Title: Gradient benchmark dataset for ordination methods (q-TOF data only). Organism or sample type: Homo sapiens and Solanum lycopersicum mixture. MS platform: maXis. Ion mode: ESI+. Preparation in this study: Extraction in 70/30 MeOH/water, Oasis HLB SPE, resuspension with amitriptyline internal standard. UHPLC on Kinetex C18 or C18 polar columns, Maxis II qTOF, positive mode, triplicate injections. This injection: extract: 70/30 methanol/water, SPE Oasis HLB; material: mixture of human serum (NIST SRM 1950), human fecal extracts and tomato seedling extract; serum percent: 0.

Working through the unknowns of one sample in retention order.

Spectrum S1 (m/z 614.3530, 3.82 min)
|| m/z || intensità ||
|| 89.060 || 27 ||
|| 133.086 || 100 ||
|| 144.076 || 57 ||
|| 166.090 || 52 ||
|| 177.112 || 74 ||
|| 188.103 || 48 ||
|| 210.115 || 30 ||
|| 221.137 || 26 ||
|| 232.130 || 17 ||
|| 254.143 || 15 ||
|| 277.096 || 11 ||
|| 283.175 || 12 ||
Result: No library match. No confident formula. By mass alone: 144.076 C5H10N3O2+, 133.086 C6H13O3+.

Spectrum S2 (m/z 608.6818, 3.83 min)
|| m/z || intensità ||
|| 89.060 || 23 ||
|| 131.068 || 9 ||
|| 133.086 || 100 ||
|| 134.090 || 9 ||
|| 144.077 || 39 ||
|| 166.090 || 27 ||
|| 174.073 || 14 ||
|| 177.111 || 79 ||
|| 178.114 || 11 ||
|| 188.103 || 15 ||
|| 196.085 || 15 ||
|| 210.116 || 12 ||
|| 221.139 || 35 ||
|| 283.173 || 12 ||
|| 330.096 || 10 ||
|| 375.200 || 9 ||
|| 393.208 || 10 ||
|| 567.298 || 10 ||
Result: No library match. No confident formula. By mass alone: 133.086 C6H13O3+, 89.060 C4H9O2+.

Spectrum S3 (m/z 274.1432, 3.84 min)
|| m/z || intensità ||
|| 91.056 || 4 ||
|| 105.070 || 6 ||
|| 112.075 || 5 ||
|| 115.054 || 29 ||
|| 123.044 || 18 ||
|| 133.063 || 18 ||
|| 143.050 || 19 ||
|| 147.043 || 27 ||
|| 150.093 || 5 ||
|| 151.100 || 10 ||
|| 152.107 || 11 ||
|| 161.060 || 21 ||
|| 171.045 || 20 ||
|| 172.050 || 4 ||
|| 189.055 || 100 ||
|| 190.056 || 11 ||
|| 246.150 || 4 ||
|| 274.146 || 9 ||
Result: Likely formula C16H19NO3 ([M+H]+, ion C16H20NO3+). This scan alone may not settle the call. Confidence 0.72.
Peaks:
105.070 C8H9+
112.075 C6H10NO+
115.054 C9H7+
123.044 C7H7O2+
147.043 C9H7O2+
152.107 C9H14NO+
161.060 C10H9O2+
189.055 C11H9O3+
274.146 C16H20NO3+ precursor

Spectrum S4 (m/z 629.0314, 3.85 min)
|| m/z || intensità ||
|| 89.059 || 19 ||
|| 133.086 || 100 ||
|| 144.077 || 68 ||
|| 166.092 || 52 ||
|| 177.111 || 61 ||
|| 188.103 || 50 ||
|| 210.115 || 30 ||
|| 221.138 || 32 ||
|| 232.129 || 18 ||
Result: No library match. No confident formula. By mass alone: 133.086 C6H13O3+, 89.059 C4H9O2+.

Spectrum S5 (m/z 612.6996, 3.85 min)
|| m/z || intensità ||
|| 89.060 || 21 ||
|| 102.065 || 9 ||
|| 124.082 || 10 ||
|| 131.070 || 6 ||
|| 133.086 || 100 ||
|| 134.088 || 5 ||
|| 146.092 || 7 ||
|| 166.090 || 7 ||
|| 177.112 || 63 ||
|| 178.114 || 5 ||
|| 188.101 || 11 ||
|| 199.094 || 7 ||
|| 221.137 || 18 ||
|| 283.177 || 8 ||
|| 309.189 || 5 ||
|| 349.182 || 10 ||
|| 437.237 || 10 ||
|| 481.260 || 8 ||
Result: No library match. No confident formula. By mass alone: 146.092 C5H12N3O2+, 133.086 C6H13O3+, 131.070 C6H11O3+, 102.065 C3H8N3O+, 89.060 C4H9O2+.

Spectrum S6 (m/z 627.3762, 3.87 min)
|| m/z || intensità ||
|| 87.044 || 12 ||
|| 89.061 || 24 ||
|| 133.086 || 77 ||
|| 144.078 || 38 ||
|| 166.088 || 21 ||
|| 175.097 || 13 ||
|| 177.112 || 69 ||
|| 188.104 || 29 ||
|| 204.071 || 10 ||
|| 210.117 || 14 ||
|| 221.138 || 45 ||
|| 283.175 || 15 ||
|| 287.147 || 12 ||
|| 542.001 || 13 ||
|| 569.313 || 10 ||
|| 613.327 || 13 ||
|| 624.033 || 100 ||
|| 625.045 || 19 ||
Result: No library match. No confident formula. By mass alone: 133.086 C6H13O3+, 87.044 C4H7O2+.

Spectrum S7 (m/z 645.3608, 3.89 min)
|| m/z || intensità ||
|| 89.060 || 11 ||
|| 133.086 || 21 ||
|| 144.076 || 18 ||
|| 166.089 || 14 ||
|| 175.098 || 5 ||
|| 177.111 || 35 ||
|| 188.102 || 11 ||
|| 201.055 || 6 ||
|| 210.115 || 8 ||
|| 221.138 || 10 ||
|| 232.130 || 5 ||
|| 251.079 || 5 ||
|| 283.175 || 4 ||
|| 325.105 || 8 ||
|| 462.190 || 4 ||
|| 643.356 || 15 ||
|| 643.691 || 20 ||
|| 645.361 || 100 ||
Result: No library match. No confident formula. By mass alone: 144.076 C5H10N3O2+, 133.086 C6H13O3+, 89.060 C4H9O2+.

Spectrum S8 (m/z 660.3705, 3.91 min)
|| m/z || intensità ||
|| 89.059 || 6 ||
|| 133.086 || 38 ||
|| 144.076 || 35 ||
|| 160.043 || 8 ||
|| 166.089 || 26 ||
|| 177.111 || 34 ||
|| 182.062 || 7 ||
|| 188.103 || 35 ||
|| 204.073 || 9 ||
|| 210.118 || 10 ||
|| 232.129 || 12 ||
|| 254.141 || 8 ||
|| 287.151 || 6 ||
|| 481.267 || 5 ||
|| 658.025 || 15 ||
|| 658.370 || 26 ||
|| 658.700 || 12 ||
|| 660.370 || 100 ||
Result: Tentative composition C35H51N5NaO6+. This ion alone may not settle the call. Confidence 0.57.
Peaks:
144.076 C5H10N3O2+
204.073 C5H10N5O4+
210.118 C5H16N5O4+
232.129 C9H18N3O4+
254.141 C16H18N2O+•
287.151 C18H20N2Na+
660.370 C35H51N5NaO6+ precursor

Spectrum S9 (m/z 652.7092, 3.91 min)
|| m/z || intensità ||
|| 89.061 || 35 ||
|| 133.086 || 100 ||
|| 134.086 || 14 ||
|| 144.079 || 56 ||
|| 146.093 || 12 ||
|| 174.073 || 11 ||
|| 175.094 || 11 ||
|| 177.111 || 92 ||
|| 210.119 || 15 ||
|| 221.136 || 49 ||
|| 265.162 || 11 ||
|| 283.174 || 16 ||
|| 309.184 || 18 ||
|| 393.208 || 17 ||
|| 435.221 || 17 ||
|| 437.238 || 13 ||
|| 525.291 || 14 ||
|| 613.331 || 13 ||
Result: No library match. No confident formula. By mass alone: 133.086 C6H13O3+.

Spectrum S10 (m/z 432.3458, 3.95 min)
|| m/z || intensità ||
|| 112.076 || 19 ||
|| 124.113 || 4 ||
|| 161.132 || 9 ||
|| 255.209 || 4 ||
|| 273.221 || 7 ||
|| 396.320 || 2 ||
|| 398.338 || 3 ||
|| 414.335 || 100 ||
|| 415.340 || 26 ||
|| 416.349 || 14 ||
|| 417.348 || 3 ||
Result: Ion formula C27H46NO3+; adduct and structure open. This scan alone may not settle the call. Confidence 0.93.
Peaks:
112.076 C6H10NO+
161.132 C12H17+
255.209 C19H27+
273.221 C19H29O+
414.335 C27H44NO2+

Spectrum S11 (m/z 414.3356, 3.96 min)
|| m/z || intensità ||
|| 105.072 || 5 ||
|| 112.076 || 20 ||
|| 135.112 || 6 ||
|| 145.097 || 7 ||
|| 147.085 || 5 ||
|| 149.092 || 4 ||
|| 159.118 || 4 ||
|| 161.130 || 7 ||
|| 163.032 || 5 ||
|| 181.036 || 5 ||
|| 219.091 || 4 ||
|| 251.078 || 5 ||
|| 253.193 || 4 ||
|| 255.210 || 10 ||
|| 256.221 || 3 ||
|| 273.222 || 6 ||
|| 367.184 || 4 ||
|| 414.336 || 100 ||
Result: Likely formula C27H43NO2 ([M+H]+, ion C27H44NO2+).

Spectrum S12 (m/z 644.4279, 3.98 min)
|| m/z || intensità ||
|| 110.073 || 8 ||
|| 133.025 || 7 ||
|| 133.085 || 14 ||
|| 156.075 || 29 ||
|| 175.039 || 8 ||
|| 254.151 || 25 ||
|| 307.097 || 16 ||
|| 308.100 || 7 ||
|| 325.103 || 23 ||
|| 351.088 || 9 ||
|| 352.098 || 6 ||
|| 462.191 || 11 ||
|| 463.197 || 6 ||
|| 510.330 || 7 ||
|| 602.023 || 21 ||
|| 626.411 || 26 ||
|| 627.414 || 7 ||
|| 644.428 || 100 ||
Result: Tentative composition C36H58N3O7+. This scan alone may not settle the call. Confidence 0.73.
Peaks:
175.039 C10H7O3+
254.151 C14H22O4+•
307.097 C19H15O4+
325.103 C14H17N2O7+
510.330 C30H44N3O4+
644.428 C36H58N3O7+ precursor

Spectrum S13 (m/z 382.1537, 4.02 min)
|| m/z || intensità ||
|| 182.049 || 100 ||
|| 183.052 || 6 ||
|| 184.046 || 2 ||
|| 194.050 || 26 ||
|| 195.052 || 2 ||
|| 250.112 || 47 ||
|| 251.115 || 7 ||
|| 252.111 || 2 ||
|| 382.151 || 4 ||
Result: Likely CSc1nc(NCC=C(C)C)c2ncn(C3OC(CO)C(O)C3O)c2n1 (C16H23N5O4S, [M+H]+). Class: Purine nucleosides. Confidence 0.75.
Peaks:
182.049 C6H8N5S+
250.112 C11H16N5S+
382.151 C16H24N5O4S+ precursor
Chance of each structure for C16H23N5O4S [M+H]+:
CSc1nc(NCC=C(C)C)c2ncn(C3OC(CO)C(O)C3O)c2n1: 75%
none of these: 25%

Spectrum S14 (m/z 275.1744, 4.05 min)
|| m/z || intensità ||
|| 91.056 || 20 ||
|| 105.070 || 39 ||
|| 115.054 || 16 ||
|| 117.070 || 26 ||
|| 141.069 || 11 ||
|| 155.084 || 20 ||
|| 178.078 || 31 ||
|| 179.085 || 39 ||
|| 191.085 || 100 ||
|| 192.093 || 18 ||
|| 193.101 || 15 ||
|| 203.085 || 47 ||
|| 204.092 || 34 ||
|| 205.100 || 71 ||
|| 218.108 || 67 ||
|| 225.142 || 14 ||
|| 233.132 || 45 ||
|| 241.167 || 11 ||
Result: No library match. No confident formula. By mass alone: 117.070 C9H9+, 115.054 C9H7+, 105.070 C8H9+.

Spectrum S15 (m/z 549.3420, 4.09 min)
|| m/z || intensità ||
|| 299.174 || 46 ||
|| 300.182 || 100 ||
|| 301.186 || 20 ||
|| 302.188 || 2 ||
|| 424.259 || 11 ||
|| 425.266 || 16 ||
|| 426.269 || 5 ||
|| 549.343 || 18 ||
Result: Likely formula C32H44N4O4 ([M+H]+, ion C32H45N4O4+). This scan alone may not settle the call. Confidence 0.76.
Peaks:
299.174 C18H23N2O2+
300.182 C18H24N2O2+•
424.259 C25H34N3O3+
425.266 C25H35N3O3+•
549.343 C32H45N4O4+ precursor

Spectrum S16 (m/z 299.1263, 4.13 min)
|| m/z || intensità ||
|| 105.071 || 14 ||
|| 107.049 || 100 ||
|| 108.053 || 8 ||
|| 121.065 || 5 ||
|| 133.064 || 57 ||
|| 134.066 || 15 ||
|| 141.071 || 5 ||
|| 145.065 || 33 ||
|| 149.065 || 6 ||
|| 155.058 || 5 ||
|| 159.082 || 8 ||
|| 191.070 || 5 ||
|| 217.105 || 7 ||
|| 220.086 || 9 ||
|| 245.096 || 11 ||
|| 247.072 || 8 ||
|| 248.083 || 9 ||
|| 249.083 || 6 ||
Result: Likely Enterolactone, O=C1OCC(Cc2cccc(O)c2)C1Cc1cccc(O)c1 (C18H18O4, [M+H]+). This scan alone may not settle the call. Confidence 0.77.
Peaks:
107.049 C7H7O+
121.065 C8H9O+
133.064 C9H9O+
145.065 C10H9O+
191.070 C11H11O3+
245.096 C18H13O+
Chance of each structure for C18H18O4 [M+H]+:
Enterolactone, O=C1OCC(Cc2cccc(O)c2)C1Cc1cccc(O)c1: 77%
none of these: 23%

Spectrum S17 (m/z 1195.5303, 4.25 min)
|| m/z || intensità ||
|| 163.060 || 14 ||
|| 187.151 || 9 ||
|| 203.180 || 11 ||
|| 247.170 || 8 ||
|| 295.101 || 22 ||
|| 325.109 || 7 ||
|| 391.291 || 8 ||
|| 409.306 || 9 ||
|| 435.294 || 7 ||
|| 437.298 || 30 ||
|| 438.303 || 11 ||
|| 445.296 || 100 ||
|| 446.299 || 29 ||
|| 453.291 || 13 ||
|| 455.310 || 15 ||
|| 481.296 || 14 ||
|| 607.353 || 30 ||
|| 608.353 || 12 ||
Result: Ion formula C55H87O28+; adduct and structure open. This scan alone may not settle the call.

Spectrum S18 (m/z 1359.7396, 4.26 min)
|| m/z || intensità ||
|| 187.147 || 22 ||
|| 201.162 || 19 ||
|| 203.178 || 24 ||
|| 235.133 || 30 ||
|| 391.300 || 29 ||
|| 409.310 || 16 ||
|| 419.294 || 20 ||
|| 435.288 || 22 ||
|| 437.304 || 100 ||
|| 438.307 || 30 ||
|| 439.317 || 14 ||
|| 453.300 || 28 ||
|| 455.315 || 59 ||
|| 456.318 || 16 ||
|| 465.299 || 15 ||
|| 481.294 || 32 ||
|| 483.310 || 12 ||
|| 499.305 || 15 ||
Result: [M+H]+ of C72H110O24; probably Coreanoside F1, CC1CCC2(C(=O)OC3OC(CO)C(O)C(O)C3O)CCC3(C)C(=CCC4C5(C)CC(O)C(O)C(C)(C(=O)OC6C(O)CC7(C)C(CCC8(C)C7CC=C7C9C(C(=O)OC%10OC(CO)C(O)C(O)C%10O)(CCC(C)C9(C)O)CCC78C)C6(CO)C(=O)O)C5CCC43C)C2C1(C)O or a near isomer. Confidence 0.84.
Peaks:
187.147 C14H19+
201.162 C15H21+
203.178 C15H23+
235.133 C14H19O3+
391.300 C28H39O+
409.310 C28H41O2+
419.294 C29H39O2+
435.288 C29H39O3+
437.304 C29H41O3+
453.300 C29H41O4+
455.315 C29H43O4+
465.299 C30H41O4+
481.294 C30H41O5+
483.310 C30H43O5+
499.305 C30H43O6+
Chance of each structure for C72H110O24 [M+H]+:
Coreanoside F1, CC1CCC2(C(=O)OC3OC(CO)C(O)C(O)C3O)CCC3(C)C(=CCC4C5(C)CC(O)C(O)C(C)(C(=O)OC6C(O)CC7(C)C(CCC8(C)C7CC=C7C9C(C(=O)OC%10OC(CO)C(O)C(O)C%10O)(CCC(C)C9(C)O)CCC78C)C6(CO)C(=O)O)C5CCC43C)C2C1(C)O: 26%
CC1(C)CCC2(C(=O)OC3OC(CO)C(O)C(O)C3O)CCC3(C)C(=CCC4C5(C)CC(O)C(O)C(C)(C(=O)OC6C(O)CC7(C)C(CCC8(C)C7CC=C7C9C(O)C(C)(C)CCC9(C(=O)OC9OC(CO)C(O)C(O)C9O)CCC78C)C6(CO)C(=O)O)C5CCC43C)C2C1O: 7%
none of these: 67%

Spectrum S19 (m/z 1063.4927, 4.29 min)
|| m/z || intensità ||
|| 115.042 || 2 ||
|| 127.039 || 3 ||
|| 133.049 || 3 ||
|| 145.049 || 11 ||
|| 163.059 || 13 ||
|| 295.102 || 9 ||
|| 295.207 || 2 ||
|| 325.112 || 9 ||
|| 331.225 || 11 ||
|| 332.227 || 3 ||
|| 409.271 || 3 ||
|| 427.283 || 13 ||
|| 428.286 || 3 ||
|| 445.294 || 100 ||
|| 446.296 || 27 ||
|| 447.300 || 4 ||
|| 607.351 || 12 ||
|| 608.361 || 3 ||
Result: Likely formula C50H78O24 ([M+H]+, ion C50H79O24+). Confidence 0.97.
Peaks:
145.049 C6H9O4+
163.059 C6H11O5+
295.102 C11H19O9+
325.112 C12H21O10+
331.225 C21H31O3+
427.283 C27H39O4+
445.294 C27H41O5+
607.351 C26H55O15+
Chance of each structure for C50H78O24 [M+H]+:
CC1CCC2(OC1)OC1CC3C4CCC5CC(OC6OC(CO)C(OC7OC(CO)C(O)C(OC8OCC(O)C(O)C8O)C7OC7OC(CO)C(O)C(O)C7O)C(O)C6O)C(O)CC5(C)C4=CC(=O)C3(C)C1C2C: 30%
none of these: 70%

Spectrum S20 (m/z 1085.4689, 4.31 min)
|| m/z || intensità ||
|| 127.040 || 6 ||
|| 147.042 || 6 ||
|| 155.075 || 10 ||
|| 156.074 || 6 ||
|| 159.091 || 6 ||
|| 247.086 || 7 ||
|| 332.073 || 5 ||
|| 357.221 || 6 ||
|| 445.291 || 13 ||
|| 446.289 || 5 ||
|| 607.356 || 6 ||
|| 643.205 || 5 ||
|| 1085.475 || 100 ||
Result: Tentative composition C50H78NaO24+. This ion alone may not settle the call.

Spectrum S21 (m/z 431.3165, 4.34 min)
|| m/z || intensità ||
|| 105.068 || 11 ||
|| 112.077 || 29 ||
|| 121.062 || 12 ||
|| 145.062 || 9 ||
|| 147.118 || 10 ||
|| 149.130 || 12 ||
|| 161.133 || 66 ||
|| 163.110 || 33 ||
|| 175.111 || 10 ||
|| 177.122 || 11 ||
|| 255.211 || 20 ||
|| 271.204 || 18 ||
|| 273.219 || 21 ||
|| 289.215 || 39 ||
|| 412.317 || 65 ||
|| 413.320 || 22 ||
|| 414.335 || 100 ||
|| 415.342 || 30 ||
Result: Tentative composition C27H43O4+. This scan alone may not settle the call. Much of the strong signal is not assigned to this ion.

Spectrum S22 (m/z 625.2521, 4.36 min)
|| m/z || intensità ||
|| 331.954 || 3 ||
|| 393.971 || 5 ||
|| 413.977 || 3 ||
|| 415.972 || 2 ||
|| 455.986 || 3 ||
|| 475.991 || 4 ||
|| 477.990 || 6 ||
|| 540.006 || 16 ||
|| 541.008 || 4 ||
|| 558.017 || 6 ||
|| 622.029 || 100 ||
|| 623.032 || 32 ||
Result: Tentative composition C36H37N2O8+. Much of the strong signal is not assigned to this ion.

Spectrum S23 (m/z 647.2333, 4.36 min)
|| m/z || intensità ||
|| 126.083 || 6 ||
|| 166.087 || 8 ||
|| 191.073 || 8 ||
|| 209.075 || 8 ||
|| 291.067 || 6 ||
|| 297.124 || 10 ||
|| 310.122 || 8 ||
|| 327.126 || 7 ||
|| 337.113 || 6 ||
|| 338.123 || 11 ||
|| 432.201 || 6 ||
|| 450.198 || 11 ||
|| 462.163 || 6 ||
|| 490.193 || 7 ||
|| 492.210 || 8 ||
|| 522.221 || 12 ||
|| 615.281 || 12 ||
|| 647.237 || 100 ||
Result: Tentative composition C36H36N2NaO8+. This ion alone may not settle the call. Confidence 0.77.
Peaks:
191.073 C14H9N+•
209.075 C6H13N2O6+
297.124 C20H18NaO+
310.122 C22H16NO+
327.126 C22H17NO2+•
337.113 C14H20NNaO7+•
338.123 C16H20NO7+
432.201 C23H30NO7+
462.163 C25H27NaO7+•
490.193 C27H31NaO7+•
522.221 C31H33NNaO5+
647.237 C36H36N2NaO8+ precursor

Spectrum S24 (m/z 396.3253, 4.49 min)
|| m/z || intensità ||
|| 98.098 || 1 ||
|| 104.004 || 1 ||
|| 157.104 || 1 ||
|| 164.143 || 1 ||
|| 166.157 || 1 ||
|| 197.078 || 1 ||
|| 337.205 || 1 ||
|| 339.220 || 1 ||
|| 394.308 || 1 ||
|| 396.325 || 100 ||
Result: Tentative composition C27H42NO+. Possibly formed in the source.

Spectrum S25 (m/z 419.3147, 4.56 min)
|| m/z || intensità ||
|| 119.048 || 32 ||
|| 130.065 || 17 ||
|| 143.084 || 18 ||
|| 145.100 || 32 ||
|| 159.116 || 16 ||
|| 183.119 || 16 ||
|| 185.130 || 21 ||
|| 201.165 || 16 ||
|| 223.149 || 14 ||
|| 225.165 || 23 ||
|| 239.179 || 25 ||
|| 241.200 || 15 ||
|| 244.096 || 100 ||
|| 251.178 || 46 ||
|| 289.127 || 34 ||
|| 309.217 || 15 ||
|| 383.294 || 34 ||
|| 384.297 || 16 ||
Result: Tentative composition C26H43O4+. Much of the strong signal is not assigned to this ion.
